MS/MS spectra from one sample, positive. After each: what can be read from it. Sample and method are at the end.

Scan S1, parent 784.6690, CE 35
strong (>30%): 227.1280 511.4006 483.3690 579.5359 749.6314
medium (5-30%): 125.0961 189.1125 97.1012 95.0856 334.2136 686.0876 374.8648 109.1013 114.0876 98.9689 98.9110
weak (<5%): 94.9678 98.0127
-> Tentative composition C46H90NO8+. Retention time: 9.7 min.
Peak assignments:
- 95.0856 = C7H11+
- 97.1012 = C7H13+
- 109.1013 = C8H13+
- 125.0961 = C8H13O+
- 189.1125 = C9H17O4+
- 227.1280 = C12H19O4+
- 334.2136 = C20H30O4+•
- 483.3690 = C28H51O6+
- 511.4006 = C30H55O6+
- 579.5359 = C37H71O4+
- 749.6314 = C46H85O7+

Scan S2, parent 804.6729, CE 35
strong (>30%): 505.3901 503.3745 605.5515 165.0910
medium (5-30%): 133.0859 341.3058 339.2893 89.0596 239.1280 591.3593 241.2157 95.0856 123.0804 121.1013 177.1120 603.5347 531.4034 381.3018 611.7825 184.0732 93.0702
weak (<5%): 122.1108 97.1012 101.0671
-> Tentative composition C49H90NO7+. The spectrum may be mixed. Retention time: 9.8 min.
Peak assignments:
- 93.0702 = C7H9+
- 95.0856 = C7H11+
- 97.1012 = C7H13+
- 121.1013 = C9H13+
- 123.0804 = C8H11O+
- 165.0910 = C10H13O2+
- 239.1280 = C13H19O4+
- 241.2157 = C15H29O2+
- 339.2893 = C21H39O3+
- 341.3058 = C21H41O3+
- 503.3745 = C31H51O5+
- 505.3901 = C31H53O5+
- 531.4034 = C33H55O5+
- 603.5347 = C39H71O4+
- 605.5515 = C39H73O4+

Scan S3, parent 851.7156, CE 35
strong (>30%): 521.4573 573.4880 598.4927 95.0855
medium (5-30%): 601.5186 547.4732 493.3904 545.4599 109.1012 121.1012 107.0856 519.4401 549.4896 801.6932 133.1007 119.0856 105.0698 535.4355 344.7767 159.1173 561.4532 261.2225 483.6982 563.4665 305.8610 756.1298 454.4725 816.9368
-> Tentative composition C55H95O6+. Estimated probability 0.64. Retention time: 9.8 min.
Peak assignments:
- 95.0855 = C7H11+
- 105.0698 = C8H9+
- 107.0856 = C8H11+
- 109.1012 = C8H13+
- 119.0856 = C9H11+
- 121.1012 = C9H13+
- 159.1173 = C12H15+
- 493.3904 = C30H53O5+
- 519.4401 = C33H59O4+
- 521.4573 = C33H61O4+
- 535.4355 = C33H59O5+
- 547.4732 = C35H63O4+
- 549.4896 = C35H65O4+
- 561.4532 = C35H61O5+
- 563.4665 = C35H63O5+
- 573.4880 = C37H65O4+
- 601.5186 = C39H69O4+

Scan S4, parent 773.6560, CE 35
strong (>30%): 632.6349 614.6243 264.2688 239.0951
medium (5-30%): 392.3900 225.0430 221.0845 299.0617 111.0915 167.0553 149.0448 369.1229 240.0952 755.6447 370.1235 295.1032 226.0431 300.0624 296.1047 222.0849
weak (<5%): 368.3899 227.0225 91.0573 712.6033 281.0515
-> Tentatively the lipid PE-Cer 42:1;O2 (C44H89N2O6P, [M+H]+). A better scan would help confirm this. Estimated probability 0.68. The spectrum may be mixed. Retention time: 9.7 min.
Peak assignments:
- 111.0915 = C6H11N2+
- 264.2688 = C18H34N+
- 368.3899 = C24H50NO+
- 392.3900 = C26H50NO+
- 614.6243 = C42H80NO+
- 632.6349 = C42H82NO2+
- 755.6447 = C44H88N2O5P+

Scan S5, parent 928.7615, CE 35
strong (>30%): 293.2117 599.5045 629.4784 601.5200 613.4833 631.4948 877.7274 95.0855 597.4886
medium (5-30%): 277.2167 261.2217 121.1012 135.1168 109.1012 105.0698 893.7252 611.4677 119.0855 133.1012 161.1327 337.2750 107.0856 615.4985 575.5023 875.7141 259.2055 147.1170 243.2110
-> C57H102NO8+; most likely C57H98O8 as [M+NH4]+. No structure assigned. Class: Glycerolipids. Estimated probability 0.87. Retention time: 9.7 min.
Peak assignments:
- 95.0855 = C7H11+
- 105.0698 = C8H9+
- 107.0856 = C8H11+
- 109.1012 = C8H13+
- 119.0855 = C9H11+
- 121.1012 = C9H13+
- 135.1168 = C10H15+
- 147.1170 = C11H15+
- 161.1327 = C12H17+
- 243.2110 = C18H27+
- 259.2055 = C18H27O+
- 261.2217 = C18H29O+
- 277.2167 = C18H29O2+
- 293.2117 = C18H29O3+
- 337.2750 = C21H37O3+
- 575.5023 = C37H67O4+
- 597.4886 = C39H65O4+
- 599.5045 = C39H67O4+
- 601.5200 = C39H69O4+
- 611.4677 = C39H63O5+
- 613.4833 = C39H65O5+
- 615.4985 = C39H67O5+
- 629.4784 = C39H65O6+
- 631.4948 = C39H67O6+
- 875.7141 = C57H95O6+
- 893.7252 = C57H97O7+

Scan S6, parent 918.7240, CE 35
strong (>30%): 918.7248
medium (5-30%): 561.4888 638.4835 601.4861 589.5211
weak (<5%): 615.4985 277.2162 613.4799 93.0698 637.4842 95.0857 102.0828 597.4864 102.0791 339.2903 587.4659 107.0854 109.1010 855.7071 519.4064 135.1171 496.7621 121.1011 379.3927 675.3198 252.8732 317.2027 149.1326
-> Fragments with one fitting formula: 149.1326 C11H17+, 135.1171 C10H15+, 121.1011 C9H13+, 109.1010 C8H13+, 107.0854 C8H11+, 95.0857 C7H11+, 93.0698 C7H9+. The spectrum may be mixed. Retention time: 9.8 min.

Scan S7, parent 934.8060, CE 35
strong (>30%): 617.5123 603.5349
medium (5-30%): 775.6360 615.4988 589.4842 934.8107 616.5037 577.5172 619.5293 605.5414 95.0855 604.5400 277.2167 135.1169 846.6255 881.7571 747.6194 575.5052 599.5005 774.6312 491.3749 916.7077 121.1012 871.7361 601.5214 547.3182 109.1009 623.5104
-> Tentative composition C57H108NO8+. Retention time: 9.7 min.
Peak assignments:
- 95.0855 = C7H11+
- 109.1009 = C8H13+
- 121.1012 = C9H13+
- 135.1169 = C10H15+
- 277.2167 = C18H29O2+
- 491.3749 = C30H51O5+
- 575.5052 = C37H67O4+
- 577.5172 = C37H69O4+
- 589.4842 = C37H65O5+
- 601.5214 = C39H69O4+
- 603.5349 = C39H71O4+
- 617.5123 = C39H69O5+
- 619.5293 = C39H71O5+
- 871.7361 = C55H99O7+
- 881.7571 = C57H101O6+
- 934.8107 = precursor

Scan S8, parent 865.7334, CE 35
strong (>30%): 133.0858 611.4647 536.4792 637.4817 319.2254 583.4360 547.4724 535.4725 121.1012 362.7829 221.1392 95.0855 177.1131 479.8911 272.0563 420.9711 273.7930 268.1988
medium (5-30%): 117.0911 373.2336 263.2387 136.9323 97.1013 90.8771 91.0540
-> Tentative composition C56H97O6+. A better scan would help confirm this. Estimated probability 0.86. The spectrum may be mixed. Retention time: 9.7 min.
Peak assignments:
- 91.0540 = C7H7+
- 95.0855 = C7H11+
- 97.1013 = C7H13+
- 117.0911 = C6H13O2+
- 121.1012 = C9H13+
- 535.4725 = C34H63O4+
- 547.4724 = C35H63O4+
- 583.4360 = C37H59O5+
- 637.4817 = C41H65O5+

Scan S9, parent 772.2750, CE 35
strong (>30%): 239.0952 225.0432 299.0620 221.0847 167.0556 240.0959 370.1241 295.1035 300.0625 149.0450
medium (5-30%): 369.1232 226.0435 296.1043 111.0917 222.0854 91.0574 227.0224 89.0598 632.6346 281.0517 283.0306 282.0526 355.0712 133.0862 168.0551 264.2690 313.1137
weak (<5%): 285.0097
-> Likely siloxane background ion. Estimated probability 0.95. Retention time: 9.7 min.

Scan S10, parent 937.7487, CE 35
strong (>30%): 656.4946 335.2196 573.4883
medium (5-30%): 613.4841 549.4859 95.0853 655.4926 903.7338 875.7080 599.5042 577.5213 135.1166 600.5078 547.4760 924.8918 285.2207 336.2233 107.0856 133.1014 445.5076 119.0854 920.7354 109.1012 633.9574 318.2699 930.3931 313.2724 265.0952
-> Ion formula C57H102NaO8+; adduct and structure open. Class: Glycerolipids. This ion alone may not settle the call. Estimated probability 0.91. Retention time: 9.8 min.
Peak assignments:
- 95.0853 = C7H11+
- 107.0856 = C8H11+
- 109.1012 = C8H13+
- 119.0854 = C9H11+
- 135.1166 = C10H15+
- 285.2207 = C20H29O+
- 335.2196 = C18H32NaO4+
- 573.4883 = C37H65O4+
- 577.5213 = C37H69O4+
- 599.5042 = C39H67O4+
- 613.4841 = C39H65O5+
- 875.7080 = C55H96NaO6+

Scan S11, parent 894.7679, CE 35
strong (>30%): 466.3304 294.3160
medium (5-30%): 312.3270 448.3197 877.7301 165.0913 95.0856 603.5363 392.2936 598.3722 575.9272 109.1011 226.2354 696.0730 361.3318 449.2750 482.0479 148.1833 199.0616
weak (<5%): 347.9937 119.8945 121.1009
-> Fragments with one fitting formula: 165.0913 C10H13O2+, 109.1011 C8H13+, 95.0856 C7H11+. Retention time: 9.7 min.

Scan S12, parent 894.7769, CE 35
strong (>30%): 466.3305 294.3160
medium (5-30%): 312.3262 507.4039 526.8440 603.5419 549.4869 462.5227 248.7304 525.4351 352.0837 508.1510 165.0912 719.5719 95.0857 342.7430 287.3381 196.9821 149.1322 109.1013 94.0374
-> Tentative composition C54H104NO8+. A better scan would help confirm this. Estimated probability 0.74. Retention time: 9.7 min.
Peak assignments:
- 95.0857 = C7H11+
- 109.1013 = C8H13+
- 149.1322 = C11H17+
- 165.0912 = C10H13O2+
- 294.3160 = C20H40N+
- 312.3262 = C20H42NO+
- 466.3305 = C30H44NO3+
- 507.4039 = C31H55O5+
- 549.4869 = C35H65O4+

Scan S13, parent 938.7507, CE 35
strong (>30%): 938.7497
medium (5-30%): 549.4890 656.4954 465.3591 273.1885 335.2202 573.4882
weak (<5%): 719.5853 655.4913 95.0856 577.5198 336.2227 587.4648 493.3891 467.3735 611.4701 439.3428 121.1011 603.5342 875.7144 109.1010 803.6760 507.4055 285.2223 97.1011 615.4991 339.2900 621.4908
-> Fragments with one fitting formula: 121.1011 C9H13+, 109.1010 C8H13+, 97.1011 C7H13+, 95.0856 C7H11+. Retention time: 9.7 min.

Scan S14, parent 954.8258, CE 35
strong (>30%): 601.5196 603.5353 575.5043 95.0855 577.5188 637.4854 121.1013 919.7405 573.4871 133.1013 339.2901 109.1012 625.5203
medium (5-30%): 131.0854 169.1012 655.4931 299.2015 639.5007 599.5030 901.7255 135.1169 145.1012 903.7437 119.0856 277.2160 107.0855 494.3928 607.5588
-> Fragments with one fitting formula: 169.1012 C13H13+, 145.1012 C11H13+, 135.1169 C10H15+, 131.0854 C10H11+, 121.1013 C9H13+, 119.0856 C9H11+, 109.1012 C8H13+, 107.0855 C8H11+, 95.0855 C7H11+. The spectrum may be mixed. Retention time: 9.7 min.

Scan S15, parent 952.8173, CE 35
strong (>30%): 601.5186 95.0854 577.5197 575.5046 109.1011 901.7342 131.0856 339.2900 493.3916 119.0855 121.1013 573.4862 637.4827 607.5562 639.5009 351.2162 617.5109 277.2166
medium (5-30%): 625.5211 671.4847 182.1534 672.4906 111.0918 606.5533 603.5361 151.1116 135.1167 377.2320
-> Fragments with one fitting formula: 151.1116 C10H15O+, 135.1167 C10H15+, 131.0856 C10H11+, 121.1013 C9H13+, 119.0855 C9H11+, 111.0918 C6H11N2+, 109.1011 C8H13+, 95.0854 C7H11+. Retention time: 9.7 min.

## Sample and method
Species: Homo sapiens
Mass spectrometer: Obitrap ID-X Tribrid
Sample: time: 2-10 days (fresh, pre-placement); decomposition stage: Fresh; clinical group: deceased body donor; method: reversed-phase C18, positive ESI, lipidomics; material: tibial bone
Project: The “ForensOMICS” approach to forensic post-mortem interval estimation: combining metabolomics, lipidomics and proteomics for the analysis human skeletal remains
